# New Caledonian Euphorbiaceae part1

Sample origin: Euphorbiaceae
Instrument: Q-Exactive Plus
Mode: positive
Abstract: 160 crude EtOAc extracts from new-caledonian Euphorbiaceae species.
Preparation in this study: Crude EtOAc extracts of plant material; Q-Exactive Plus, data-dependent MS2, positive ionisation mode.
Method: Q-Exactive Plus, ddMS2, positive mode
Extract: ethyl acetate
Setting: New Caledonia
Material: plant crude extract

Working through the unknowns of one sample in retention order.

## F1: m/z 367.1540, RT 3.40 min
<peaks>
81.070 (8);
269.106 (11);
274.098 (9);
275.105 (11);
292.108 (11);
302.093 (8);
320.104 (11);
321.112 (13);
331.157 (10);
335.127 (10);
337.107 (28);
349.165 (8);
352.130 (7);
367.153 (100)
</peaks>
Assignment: Small ions: 81.070 C6H9+. No confident formula. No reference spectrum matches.

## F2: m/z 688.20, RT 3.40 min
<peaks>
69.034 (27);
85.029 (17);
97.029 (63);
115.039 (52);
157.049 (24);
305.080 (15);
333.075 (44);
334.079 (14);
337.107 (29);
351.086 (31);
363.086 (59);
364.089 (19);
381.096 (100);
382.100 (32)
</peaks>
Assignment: Small ions: 115.039 C5H7O3+, 97.029 C5H5O2+, 85.029 C4H5O2+, 69.034 C4H5O+. No confident formula. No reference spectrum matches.

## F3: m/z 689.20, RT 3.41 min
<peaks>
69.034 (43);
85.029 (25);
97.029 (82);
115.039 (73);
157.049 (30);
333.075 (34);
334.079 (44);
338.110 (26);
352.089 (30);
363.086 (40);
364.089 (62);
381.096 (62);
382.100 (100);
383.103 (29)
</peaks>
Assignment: Small ions: 115.039 C5H7O3+, 97.029 C5H5O2+, 85.029 C4H5O2+, 69.034 C4H5O+. No confident formula. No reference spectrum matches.

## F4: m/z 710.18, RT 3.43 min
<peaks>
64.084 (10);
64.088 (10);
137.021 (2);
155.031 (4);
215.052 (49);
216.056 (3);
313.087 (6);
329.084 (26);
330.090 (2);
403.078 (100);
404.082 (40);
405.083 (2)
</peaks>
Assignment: C33H34NaO16+; most likely C33H34O16 as [M+Na]+. No structure assigned. What was isolated is the M+1 isotope of that ion.

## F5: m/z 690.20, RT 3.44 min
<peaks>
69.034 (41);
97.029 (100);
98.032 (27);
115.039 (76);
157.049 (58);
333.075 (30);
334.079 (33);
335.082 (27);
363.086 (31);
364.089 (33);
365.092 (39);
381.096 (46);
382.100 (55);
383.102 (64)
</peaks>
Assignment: Small ions: 115.039 C5H7O3+, 97.029 C5H5O2+, 69.034 C4H5O+. No confident formula. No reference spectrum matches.

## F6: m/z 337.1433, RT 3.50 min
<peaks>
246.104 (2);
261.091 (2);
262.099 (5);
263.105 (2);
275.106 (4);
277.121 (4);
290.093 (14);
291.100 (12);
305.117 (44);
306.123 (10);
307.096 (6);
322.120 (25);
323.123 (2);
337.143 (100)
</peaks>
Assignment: No confident formula. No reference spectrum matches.

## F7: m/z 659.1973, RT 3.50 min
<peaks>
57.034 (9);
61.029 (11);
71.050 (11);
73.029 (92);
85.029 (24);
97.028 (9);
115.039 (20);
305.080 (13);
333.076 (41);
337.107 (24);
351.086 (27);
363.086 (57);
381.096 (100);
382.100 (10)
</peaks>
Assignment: Small ions: 115.039 C5H7O3+, 97.028 C5H5O2+, 85.029 C4H5O2+, 73.029 C3H5O2+, 71.050 C4H7O+, 61.029 C2H5O2+, 57.034 C3H5O+. No confident formula. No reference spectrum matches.

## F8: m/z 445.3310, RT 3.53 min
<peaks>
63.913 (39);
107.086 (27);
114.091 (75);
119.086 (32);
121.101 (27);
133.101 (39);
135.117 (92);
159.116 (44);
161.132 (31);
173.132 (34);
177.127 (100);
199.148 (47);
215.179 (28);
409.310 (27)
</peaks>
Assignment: Small ions: 173.132 C13H17+, 161.132 C12H17+, 159.116 C12H15+, 135.117 C10H15+, 119.086 C9H11+, 114.091 C6H12NO+, 107.086 C8H11+. No confident formula. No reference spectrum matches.

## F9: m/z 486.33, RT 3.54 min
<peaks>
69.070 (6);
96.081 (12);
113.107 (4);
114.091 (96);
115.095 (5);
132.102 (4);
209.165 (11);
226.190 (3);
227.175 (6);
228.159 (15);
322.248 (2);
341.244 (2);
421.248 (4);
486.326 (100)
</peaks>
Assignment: Small ions: 114.091 C6H12NO+, 96.081 C6H10N+, 69.070 C5H9+. No confident formula. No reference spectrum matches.

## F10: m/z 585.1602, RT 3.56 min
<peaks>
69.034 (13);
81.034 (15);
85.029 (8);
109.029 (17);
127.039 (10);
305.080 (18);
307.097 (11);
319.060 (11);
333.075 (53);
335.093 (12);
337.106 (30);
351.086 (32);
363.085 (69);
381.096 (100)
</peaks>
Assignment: Small ions: 127.039 C6H7O3+, 109.029 C6H5O2+, 85.029 C4H5O2+, 81.034 C5H5O+, 69.034 C4H5O+. No confident formula. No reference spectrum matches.

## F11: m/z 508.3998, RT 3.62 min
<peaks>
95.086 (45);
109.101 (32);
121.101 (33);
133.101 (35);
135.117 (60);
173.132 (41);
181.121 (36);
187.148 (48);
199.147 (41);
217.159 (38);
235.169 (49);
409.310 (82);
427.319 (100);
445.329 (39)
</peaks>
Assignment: Small ions: 173.132 C13H17+, 135.117 C10H15+, 109.101 C8H13+, 95.086 C7H11+. No confident formula. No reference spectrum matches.

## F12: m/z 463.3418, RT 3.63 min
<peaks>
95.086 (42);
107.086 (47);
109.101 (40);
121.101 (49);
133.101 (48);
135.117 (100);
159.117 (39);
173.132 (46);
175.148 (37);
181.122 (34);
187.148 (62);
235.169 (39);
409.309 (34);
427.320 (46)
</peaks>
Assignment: Small ions: 173.132 C13H17+, 159.117 C12H15+, 135.117 C10H15+, 109.101 C8H13+, 107.086 C8H11+, 95.086 C7H11+. No confident formula. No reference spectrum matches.

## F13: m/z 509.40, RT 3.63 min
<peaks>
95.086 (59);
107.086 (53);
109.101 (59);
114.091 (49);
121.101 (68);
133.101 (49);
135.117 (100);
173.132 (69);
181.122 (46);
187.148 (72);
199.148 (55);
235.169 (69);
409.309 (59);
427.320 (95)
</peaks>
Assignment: Small ions: 173.132 C13H17+, 135.117 C10H15+, 114.091 C6H12NO+, 109.101 C8H13+, 107.086 C8H11+, 95.086 C7H11+. No confident formula. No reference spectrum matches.

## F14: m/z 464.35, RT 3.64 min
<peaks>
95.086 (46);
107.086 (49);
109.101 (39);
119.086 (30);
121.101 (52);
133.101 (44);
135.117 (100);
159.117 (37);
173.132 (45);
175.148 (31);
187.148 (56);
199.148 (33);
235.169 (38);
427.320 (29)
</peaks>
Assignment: Small ions: 173.132 C13H17+, 159.117 C12H15+, 135.117 C10H15+, 119.086 C9H11+, 109.101 C8H13+, 107.086 C8H11+, 95.086 C7H11+. No confident formula. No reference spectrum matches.

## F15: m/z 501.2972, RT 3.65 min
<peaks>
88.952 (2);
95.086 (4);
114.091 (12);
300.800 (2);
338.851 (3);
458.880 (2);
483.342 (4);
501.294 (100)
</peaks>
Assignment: Small ions: 114.091 C6H12NO+, 95.086 C7H11+. No confident formula. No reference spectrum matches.

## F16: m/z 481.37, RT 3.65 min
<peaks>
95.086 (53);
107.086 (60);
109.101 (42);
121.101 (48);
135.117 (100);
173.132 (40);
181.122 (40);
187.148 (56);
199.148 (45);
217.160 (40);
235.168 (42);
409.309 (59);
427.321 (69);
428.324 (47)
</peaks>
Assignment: Tentative composition C28H50NO5+. What was isolated is the M+1 isotope of that ion.

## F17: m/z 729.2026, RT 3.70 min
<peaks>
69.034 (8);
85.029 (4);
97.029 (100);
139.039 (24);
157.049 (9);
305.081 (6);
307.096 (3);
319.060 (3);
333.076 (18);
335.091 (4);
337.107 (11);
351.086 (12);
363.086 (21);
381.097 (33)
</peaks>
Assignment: Small ions: 139.039 C7H7O3+, 97.029 C5H5O2+, 69.034 C4H5O+. No confident formula. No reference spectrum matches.

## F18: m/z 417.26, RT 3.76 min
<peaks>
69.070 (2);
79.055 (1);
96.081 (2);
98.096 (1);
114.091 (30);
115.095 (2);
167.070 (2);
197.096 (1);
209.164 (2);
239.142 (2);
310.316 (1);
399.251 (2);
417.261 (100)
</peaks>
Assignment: Small ions: 114.091 C6H12NO+, 96.081 C6H10N+, 69.070 C5H9+. No confident formula. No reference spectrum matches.

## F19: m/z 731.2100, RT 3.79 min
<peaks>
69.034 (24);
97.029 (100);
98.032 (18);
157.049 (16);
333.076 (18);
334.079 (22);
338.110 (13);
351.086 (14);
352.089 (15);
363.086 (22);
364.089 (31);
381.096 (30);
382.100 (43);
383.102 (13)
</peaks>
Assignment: Tentative composition C35H37O17+. What was isolated is the M+2 isotope of that ion.

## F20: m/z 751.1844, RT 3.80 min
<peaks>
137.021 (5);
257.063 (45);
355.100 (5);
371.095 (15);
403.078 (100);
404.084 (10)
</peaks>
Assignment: No confident formula. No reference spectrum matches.

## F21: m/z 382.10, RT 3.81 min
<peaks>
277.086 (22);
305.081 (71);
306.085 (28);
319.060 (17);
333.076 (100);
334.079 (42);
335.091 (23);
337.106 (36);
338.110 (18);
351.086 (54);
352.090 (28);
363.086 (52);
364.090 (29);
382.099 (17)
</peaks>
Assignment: C21H17O7+; most likely C21H16O7 as [M+H]+. No structure assigned. What was isolated is the M+1 isotope of that ion.

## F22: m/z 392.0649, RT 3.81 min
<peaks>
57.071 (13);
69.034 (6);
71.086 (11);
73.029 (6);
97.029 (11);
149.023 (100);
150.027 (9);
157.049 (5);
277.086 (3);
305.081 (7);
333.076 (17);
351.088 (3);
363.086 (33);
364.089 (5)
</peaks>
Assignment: Small ions: 97.029 C5H5O2+, 73.029 C3H5O2+, 71.086 C5H11+, 69.034 C4H5O+. No confident formula. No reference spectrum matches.

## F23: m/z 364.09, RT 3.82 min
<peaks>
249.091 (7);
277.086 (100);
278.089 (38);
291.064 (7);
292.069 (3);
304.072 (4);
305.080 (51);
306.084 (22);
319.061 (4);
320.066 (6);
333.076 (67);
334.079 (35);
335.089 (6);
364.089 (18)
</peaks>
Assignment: Ion formula C21H15O6+; adduct and structure open. What was isolated is the M+1 isotope of that ion.

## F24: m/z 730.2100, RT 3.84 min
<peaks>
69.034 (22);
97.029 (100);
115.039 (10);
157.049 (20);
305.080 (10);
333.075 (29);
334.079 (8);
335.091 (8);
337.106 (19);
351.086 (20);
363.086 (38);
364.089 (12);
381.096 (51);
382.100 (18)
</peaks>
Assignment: Small ions: 115.039 C5H7O3+, 97.029 C5H5O2+, 69.034 C4H5O+. No confident formula. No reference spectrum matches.

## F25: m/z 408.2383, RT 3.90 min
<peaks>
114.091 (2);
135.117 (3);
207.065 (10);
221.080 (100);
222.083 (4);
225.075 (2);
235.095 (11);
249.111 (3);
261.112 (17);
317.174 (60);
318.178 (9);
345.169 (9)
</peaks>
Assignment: No confident formula. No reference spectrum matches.

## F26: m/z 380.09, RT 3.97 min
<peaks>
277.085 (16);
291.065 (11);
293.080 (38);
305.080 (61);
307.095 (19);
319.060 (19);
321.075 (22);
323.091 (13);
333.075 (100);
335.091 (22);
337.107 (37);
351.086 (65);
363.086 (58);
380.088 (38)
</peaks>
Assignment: Reads as metal adduct ion.

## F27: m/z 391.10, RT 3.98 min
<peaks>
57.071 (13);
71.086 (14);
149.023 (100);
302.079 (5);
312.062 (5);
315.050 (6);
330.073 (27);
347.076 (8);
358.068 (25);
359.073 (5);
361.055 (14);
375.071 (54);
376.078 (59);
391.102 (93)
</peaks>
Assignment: Small ions: 71.086 C5H11+, 57.071 C4H9+. No confident formula. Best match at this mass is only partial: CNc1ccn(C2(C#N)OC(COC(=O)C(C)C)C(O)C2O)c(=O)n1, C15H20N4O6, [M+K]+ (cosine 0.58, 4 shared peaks).

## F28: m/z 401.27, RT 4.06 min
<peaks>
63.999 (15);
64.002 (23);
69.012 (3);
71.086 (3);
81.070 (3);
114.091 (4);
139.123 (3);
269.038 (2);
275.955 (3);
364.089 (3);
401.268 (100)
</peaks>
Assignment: Small ions: 139.123 C8H15N2+, 114.091 C6H12NO+, 81.070 C6H9+. No confident formula. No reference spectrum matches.

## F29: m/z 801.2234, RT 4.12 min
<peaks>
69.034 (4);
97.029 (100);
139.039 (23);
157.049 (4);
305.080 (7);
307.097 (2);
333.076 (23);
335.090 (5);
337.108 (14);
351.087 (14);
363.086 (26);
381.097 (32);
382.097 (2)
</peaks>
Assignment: Small ions: 139.039 C7H7O3+, 97.029 C5H5O2+. No confident formula. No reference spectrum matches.
